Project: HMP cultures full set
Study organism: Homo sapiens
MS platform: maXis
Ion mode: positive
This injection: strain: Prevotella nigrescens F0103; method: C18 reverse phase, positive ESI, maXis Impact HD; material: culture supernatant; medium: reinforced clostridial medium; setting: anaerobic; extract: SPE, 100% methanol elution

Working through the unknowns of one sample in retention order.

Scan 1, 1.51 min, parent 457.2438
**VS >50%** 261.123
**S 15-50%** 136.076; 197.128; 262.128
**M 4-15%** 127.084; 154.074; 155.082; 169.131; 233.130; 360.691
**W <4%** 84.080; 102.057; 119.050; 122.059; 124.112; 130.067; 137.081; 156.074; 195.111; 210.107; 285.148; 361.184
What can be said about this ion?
[M+H]+ of C24H32N4O5; a weak lead is Mabetailiamide, CC(C)C1NC(=O)C2CCCN2C(=O)C(Cc2ccc(O)cc2)NC(=O)C2CCCN2C1=O or something close to it. Likely class: Carboxylic acids and derivatives.
Peak assignments: 136.076 C8H10NO+; 155.082 C7H11N2O2+; 197.128 C10H17N2O2+; 261.123 C14H17N2O3+ loss of C10H16N2O2
Ranked candidates for C24H32N4O5 [M+H]+: Mabetailiamide, CC(C)C1NC(=O)C2CCCN2C(=O)C(Cc2ccc(O)cc2)NC(=O)C2CCCN2C1=O 0.57; something else 0.43

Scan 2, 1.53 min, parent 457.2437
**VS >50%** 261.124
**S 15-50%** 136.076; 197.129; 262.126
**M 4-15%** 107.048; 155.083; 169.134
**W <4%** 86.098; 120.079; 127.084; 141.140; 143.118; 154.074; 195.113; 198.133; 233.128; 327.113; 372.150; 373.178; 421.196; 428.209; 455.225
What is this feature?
[M+H]+ of C24H32N4O5; a weak lead is Mabetailiamide, CC(C)C1NC(=O)C2CCCN2C(=O)C(Cc2ccc(O)cc2)NC(=O)C2CCCN2C1=O or something close to it. Likely class: Carboxylic acids and derivatives.
Peak assignments: 107.048 C7H7O+; 136.076 C8H10NO+; 169.134 C9H17N2O+; 197.129 C10H17N2O2+; 261.124 C14H17N2O3+ loss of C10H16N2O2
Ranked candidates for C24H32N4O5 [M+H]+: Mabetailiamide, CC(C)C1NC(=O)C2CCCN2C(=O)C(Cc2ccc(O)cc2)NC(=O)C2CCCN2C1=O 0.58; something else 0.42

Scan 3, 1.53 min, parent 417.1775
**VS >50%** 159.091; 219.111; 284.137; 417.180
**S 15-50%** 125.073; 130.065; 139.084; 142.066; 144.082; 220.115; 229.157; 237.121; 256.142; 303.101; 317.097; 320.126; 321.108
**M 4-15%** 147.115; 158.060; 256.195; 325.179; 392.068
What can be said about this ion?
[M+H]+ of C20H24N4O6; a weak lead is O=C(O)CC(NC(=O)C(Cc1c[nH]c2ccccc12)NC(=O)C1CCCN1)C(=O)O or something close to it. This scan alone may not settle the call.
Peak assignments: 130.065 C9H8N+; 142.066 C10H8N+; 158.060 C10H8NO+; 159.091 C10H11N2+; 229.157 C14H19N3+•; 256.142 C15H18N3O+ loss of C5H7NO5; 284.137 C16H18N3O2+ loss of C4H7NO4; 303.101 C18H13N3O2+•; 321.108 C15H17N2O6+ loss of C5H8N2; 325.179 C19H23N3O2+•; 417.180 C20H25N4O6+ precursor
Ranked candidates for C20H24N4O6 [M+H]+: O=C(O)CC(NC(=O)C(Cc1c[nH]c2ccccc12)NC(=O)C1CCCN1)C(=O)O 0.60; something else 0.40

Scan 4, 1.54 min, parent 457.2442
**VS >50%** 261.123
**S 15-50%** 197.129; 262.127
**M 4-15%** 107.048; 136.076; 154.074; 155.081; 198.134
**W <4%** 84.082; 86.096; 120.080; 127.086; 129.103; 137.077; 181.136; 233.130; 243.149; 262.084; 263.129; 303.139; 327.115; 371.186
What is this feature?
[M+H]+ of C24H32N4O5; a weak lead is Mabetailiamide, CC(C)C1NC(=O)C2CCCN2C(=O)C(Cc2ccc(O)cc2)NC(=O)C2CCCN2C1=O or something close to it. Likely class: Carboxylic acids and derivatives.
Peak assignments: 136.076 C8H10NO+; 154.074 C7H10N2O2+•; 155.081 C7H11N2O2+; 197.129 C10H17N2O2+; 261.123 C14H17N2O3+ loss of C10H16N2O2
Ranked candidates for C24H32N4O5 [M+H]+: Mabetailiamide, CC(C)C1NC(=O)C2CCCN2C(=O)C(Cc2ccc(O)cc2)NC(=O)C2CCCN2C1=O 0.59; something else 0.41

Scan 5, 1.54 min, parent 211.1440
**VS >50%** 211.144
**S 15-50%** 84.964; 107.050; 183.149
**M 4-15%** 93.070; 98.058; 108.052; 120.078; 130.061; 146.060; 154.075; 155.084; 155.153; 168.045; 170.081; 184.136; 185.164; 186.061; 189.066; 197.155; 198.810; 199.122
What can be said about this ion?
Tentative composition C11H19N2O2+.

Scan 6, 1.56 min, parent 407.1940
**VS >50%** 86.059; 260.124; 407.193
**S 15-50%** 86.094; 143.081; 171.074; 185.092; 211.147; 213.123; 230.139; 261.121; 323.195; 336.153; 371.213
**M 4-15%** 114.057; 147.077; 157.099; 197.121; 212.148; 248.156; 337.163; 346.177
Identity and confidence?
Likely formula C19H26N4O6 ([M+H]+, ion C19H27N4O6+). Likely class: Carboxylic acids and derivatives. This scan alone may not settle the call.
Peak assignments: 143.081 C6H11N2O2+; 147.077 C5H11N2O3+; 185.092 C8H13N2O3+; 197.121 C14H15N+•; 211.147 C16H19+ loss of C3H8N4O6; 213.123 C10H17N2O3+ loss of C9H10N2O3; 230.139 C11H20NO4+ loss of C8H7N3O2; 260.124 C10H18N3O5+ loss of C9H9NO; 323.195 C17H27N2O4+ loss of C2N2O2; 336.153 C16H22N3O5+ loss of C3H5NO; 346.177 C18H24N3O4+ loss of CH3NO2; 407.193 C19H27N4O6+ precursor

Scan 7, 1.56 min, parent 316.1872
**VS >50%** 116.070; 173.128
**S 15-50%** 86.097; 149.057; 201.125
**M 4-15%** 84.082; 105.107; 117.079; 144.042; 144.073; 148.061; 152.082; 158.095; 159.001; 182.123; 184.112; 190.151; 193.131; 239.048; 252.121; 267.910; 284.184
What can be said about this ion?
Likely formula C14H25N3O5 ([M+H]+, ion C14H26N3O5+). This scan alone may not settle the call.
Peak assignments: 86.097 C5H12N+; 116.070 C5H10NO2+; 148.061 C5H10NO4+ loss of C9H16N2O; 149.057 C7H7N3O+•; 152.082 C7H10N3O+ loss of C7H16O4; 173.128 C8H17N2O2+ loss of C6H9NO3; 184.112 C13H14N+ loss of CH12N2O5; 201.125 C12H15N3+•
Ranked candidates for C14H25N3O5 [M+H]+: Thr-Val-Pro, CC(C)C(NC(=O)C(N)C(C)O)C(=O)N1CCCC1C(=O)O 0.10; Ser-Leu-Pro, CC(C)CC(NC(=O)C(N)CO)C(=O)N1CCCC1C(=O)O 0.09; Ser-Ile-Pro, CCC(C)C(NC(=O)C(N)CO)C(=O)N1CCCC1C(=O)O 0.08; Leu-Ser-Pro, CC(C)CC(N)C(=O)NC(CO)C(=O)N1CCCC1C(=O)O 0.06; Ile-Ser-Pro, CCC(C)C(N)C(=O)NC(CO)C(=O)N1CCCC1C(=O)O 0.05; something else 0.62

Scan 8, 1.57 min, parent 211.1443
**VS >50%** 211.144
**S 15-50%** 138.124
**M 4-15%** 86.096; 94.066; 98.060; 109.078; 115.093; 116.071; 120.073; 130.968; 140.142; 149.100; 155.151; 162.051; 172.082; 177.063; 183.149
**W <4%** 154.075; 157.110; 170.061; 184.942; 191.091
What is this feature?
Tentative composition C11H19N2O2+.

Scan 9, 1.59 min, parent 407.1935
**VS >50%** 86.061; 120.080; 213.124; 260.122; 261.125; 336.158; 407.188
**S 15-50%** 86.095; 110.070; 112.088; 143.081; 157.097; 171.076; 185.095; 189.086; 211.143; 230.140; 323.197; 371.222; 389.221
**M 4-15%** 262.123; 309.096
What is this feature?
Low-mass fragments fit 86.095 C5H12N+, 86.061 C4H8NO+. Often a marker: 86.095 (leucine or isoleucine immonium); isomers are possible.

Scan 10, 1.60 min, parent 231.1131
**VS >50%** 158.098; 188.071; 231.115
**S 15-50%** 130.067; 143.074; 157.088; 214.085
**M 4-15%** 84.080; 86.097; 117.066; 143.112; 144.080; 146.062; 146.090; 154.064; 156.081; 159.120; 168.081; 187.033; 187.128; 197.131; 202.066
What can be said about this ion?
Neutral losses: C2H5NO2 to 156.081. Low-mass fragments fit 156.081 C11H10N+, 84.080 C5H10N+.

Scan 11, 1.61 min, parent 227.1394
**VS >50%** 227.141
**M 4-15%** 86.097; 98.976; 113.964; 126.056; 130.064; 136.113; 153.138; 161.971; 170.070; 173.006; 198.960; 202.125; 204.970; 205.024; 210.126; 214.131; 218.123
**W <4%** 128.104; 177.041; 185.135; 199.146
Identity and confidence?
Low-mass fragments fit 136.113 C9H14N+, 126.056 C6H8NO2+, 86.097 C5H12N+. Often a marker: 86.097 (leucine or isoleucine immonium); isomers are possible. Candidate ion formulas, none certain: C11H19N2O3+ (score 0.09, explains 34%).

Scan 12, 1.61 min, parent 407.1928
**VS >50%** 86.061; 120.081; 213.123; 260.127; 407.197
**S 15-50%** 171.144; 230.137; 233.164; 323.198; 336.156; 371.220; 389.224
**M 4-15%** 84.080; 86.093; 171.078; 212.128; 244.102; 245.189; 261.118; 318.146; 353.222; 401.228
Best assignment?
Low-mass fragments fit 86.061 C4H8NO+, 84.080 C5H10N+.

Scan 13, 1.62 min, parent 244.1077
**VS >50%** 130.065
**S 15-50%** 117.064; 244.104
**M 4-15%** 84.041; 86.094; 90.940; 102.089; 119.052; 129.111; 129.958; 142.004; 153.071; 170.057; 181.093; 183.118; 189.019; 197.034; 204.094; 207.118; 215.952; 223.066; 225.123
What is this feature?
Tentative composition C13H14N3O2+.
Peak assignments: 130.065 C9H8N+ loss of C4H6N2O2

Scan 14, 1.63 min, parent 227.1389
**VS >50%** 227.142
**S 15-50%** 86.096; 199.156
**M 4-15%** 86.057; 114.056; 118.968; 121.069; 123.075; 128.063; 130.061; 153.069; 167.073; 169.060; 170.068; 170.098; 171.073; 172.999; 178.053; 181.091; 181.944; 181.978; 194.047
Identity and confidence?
Low-mass fragments fit 114.056 C5H8NO2+, 86.096 C5H12N+. Often a marker: 86.096 (leucine or isoleucine immonium); isomers are possible.

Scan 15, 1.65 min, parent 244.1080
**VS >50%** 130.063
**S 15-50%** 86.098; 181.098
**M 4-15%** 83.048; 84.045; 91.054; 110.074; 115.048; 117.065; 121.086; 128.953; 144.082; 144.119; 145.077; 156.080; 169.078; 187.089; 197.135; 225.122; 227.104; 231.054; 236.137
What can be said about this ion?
Likely formula C13H13N3O2 ([M+H]+, ion C13H14N3O2+). Much of the strong signal is not assigned to this ion.

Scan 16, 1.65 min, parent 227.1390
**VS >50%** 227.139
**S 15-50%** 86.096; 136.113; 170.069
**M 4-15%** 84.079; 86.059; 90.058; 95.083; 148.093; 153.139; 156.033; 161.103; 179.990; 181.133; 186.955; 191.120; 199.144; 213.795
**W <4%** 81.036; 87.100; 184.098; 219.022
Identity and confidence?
Likely formula C11H18N2O3 ([M+H]+, ion C11H19N2O3+). Likely class: Carboxylic acids and derivatives.
Peak assignments: 86.096 C5H12N+ loss of C6H7NO3; 136.113 C9H14N+ loss of C2H5NO3; 153.139 C9H17N2+ loss of C2H2O3; 170.069 C7H10N2O3+•; 181.133 C10H17N2O+ loss of CH2O2; 184.098 C9H14NO3+ loss of C2H5N; 199.144 C10H19N2O2+ loss of CO; 227.139 C11H19N2O3+ precursor
Ranked candidates for C11H18N2O3 [M+H]+: cyclo(L-Leu-L-4-Hyp), CC(C)CC1NC(=O)C2CC(O)CN2C1=O 0.05; CC(C)CC1N=C(O)C2CCC(O)N2C1=O 0.04; Staphyloamide A, CCC(C)C1NC(=O)C2(O)CCCN2C1=O 0.03; something else 0.88

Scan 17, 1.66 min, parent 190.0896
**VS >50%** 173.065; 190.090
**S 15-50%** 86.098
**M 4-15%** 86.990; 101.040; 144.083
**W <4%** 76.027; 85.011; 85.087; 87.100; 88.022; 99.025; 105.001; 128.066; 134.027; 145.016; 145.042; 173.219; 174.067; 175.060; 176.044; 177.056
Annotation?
Composition C8H16NO2S+; not identified further.

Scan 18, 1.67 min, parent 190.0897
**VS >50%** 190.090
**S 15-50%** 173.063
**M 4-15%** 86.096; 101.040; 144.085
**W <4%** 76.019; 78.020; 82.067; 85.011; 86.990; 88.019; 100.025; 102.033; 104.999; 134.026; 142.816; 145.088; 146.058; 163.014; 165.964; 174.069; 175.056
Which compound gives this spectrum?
Tentatively 2-(2-methylpropyl)-1,3-thiazolidine-4-carboxylic acid, CC(C)CC1NC(C(=O)O)CS1 (C8H15NO2S, [M+H]+). Likely class: Carboxylic acids and derivatives.
Peak assignments: 85.011 C4H5S+ loss of C4H11NO2; 86.096 C5H12N+ loss of C3H4O2S; 86.990 C3H3OS+ loss of C5H13NO; 144.085 C7H14NS+ loss of CH2O2; 173.063 C8H13O2S+ loss of NH3; 190.090 C8H16NO2S+ precursor
Ranked candidates for C8H15NO2S [M+H]+: 2-(2-methylpropyl)-1,3-thiazolidine-4-carboxylic acid, CC(C)CC1NC(C(=O)O)CS1 0.66; 2-butan-2-yl-1,3-thiazolidine-4-carboxylic acid, CCC(C)C1NC(C(=O)O)CS1 0.05; something else 0.29

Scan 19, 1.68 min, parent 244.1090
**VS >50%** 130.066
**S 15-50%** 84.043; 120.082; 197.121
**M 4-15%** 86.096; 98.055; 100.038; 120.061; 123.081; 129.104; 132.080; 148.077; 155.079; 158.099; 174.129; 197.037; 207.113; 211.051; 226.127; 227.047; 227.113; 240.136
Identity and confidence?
Likely formula C13H13N3O2 ([M+H]+, ion C13H14N3O2+). This scan alone may not settle the call.
Peak assignments: 100.038 C4H6NO2+ loss of C9H8N2; 123.081 C8H11O+ loss of C5H3N3O; 130.066 C9H8N+ loss of C4H6N2O2; 132.080 C9H10N+ loss of C4H4N2O2

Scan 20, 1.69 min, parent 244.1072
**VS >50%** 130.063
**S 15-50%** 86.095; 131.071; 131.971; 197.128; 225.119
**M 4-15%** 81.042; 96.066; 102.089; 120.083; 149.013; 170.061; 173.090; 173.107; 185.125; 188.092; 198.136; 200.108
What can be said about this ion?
Tentative composition C13H14N3O2+. This scan alone may not settle the call. Much of the strong signal is not assigned to this ion.

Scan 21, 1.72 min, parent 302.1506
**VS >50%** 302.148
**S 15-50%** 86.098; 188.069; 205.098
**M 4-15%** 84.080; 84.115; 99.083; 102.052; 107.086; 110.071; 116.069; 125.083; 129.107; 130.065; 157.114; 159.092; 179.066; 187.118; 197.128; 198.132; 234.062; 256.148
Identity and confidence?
Tentative composition C16H20N3O3+.

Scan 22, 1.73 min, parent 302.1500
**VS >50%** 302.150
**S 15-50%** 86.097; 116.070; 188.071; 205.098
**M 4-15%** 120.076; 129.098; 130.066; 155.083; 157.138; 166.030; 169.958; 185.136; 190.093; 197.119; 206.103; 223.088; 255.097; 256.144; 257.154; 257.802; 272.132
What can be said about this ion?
Likely formula C16H19N3O3 ([M+H]+, ion C16H20N3O3+).
Peak assignments: 86.097 C5H12N+; 116.070 C5H10NO2+ loss of C11H10N2O; 188.071 C11H10NO2+ loss of C5H10N2O; 197.119 C14H15N+•; 205.098 C11H13N2O2+ loss of C5H7NO; 223.088 C14H11N2O+ loss of C2H9NO2; 256.144 C15H18N3O+ loss of CH2O2; 257.154 C15H19N3O+•; 302.150 C16H20N3O3+ precursor
Ranked candidates for C16H19N3O3 [M+H]+: prolyltryptophan, O=C(O)C(Cc1c[nH]c2ccccc12)NC(=O)C1CCCN1 0.14; something else 0.86
